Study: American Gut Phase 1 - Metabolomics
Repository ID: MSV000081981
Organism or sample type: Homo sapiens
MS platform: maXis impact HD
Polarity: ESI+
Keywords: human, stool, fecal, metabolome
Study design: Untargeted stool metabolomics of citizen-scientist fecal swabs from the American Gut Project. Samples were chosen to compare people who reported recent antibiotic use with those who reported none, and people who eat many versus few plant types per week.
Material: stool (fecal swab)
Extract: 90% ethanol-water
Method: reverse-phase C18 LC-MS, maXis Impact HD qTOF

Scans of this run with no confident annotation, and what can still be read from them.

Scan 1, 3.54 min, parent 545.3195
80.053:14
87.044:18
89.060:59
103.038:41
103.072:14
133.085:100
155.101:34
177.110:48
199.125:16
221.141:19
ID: Best ion formula, uncertain: C24H49O13+. A better scan would help confirm this.

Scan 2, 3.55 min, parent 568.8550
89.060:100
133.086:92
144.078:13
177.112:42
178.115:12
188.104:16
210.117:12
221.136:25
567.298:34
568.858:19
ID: Small ions: 89.060 C4H9O2+. Formula: undetermined. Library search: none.

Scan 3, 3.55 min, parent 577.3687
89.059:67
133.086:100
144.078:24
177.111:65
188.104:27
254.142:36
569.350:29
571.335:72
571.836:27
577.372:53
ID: Small ions: 89.059 C4H9O2+. Formula: undetermined. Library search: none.

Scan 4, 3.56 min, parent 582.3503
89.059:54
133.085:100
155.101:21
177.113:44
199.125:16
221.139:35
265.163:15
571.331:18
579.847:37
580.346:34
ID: Small ions: 89.059 C4H9O2+. Formula: undetermined. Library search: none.

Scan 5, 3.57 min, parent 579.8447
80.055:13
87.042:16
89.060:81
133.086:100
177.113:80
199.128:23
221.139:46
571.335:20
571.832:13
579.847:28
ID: Small ions: 89.060 C4H9O2+. Formula: undetermined. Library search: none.

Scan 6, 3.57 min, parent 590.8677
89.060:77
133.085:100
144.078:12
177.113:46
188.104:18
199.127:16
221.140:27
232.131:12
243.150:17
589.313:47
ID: Small ions: 89.060 C4H9O2+. Formula: undetermined. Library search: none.

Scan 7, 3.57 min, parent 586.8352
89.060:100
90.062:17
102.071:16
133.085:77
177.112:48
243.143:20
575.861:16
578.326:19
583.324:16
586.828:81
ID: Small ions: 89.060 C4H9O2+. Formula: undetermined. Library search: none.

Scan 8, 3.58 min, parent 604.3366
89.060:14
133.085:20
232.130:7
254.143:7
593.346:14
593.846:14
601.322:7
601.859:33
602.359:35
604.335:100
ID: Small ions: 89.060 C4H9O2+. Formula: undetermined. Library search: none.

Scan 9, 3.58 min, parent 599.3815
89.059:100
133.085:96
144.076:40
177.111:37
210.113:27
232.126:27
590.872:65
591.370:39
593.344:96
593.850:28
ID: Small ions: 144.076 C5H10N3O2+, 89.059 C4H9O2+. Formula: undetermined. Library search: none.

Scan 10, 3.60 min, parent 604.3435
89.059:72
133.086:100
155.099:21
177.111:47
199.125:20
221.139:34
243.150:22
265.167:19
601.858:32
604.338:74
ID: Small ions: 89.059 C4H9O2+. Formula: undetermined. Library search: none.

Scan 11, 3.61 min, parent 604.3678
89.060:65 [C4H9O2+]
133.085:100
155.098:20
168.108:13
177.112:61
199.124:22
221.140:29 [C13H19NO2+•]
243.152:18
265.170:12
602.363:13
ID: Best ion formula, uncertain: C30H54NO11+. A better scan would help confirm this. (p = 0.85)

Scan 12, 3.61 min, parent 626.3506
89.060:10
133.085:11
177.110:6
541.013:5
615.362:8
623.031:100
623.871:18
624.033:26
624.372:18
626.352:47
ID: Best ion formula, uncertain: C30H53NNaO11+. This ion alone may not settle the call. Some main peaks are unassigned, so the spectrum may be mixed.

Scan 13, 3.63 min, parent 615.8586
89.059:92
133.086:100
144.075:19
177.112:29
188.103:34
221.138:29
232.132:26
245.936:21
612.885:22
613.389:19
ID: Small ions: 89.059 C4H9O2+. Formula: undetermined. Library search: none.

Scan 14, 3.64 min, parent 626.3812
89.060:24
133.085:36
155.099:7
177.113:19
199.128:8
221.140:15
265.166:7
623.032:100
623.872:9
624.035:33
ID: Small ions: 89.060 C4H9O2+. Formula: undetermined. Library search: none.

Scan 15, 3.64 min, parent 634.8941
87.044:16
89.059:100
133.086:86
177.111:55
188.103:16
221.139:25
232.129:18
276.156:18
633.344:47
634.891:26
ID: Small ions: 89.059 C4H9O2+, 87.044 C4H7O2+. Formula: undetermined. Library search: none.
